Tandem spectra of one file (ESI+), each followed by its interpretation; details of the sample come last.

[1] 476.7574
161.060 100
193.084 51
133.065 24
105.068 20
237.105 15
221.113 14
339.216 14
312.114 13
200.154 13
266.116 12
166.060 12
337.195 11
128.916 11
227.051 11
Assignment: No confident match or formula. Retention 2.1 min.

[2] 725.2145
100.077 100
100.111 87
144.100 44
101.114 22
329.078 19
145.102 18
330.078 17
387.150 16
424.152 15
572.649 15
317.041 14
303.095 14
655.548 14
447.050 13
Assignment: Low-mass fragments fit 100.111 C6H14N+. Retention 2.2 min.

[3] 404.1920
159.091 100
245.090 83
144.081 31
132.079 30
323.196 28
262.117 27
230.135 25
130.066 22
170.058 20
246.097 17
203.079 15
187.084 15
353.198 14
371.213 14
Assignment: Tentative composition C19H26N5O5+. Retention 2.5 min.
Peaks:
- m/z 144.081 C10H10N+
- m/z 159.091 C10H11N2+
- m/z 245.090 C13H13N2O3+
- m/z 246.097 C11H12N5O2+
- m/z 262.117 C13H16N3O3+

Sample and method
The study covers: Homo sapiens, Rattus norvegicus
Mass spectrometer: maXis
Preparation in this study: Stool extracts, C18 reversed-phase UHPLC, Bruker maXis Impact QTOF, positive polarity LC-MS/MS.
Material: stool
Method: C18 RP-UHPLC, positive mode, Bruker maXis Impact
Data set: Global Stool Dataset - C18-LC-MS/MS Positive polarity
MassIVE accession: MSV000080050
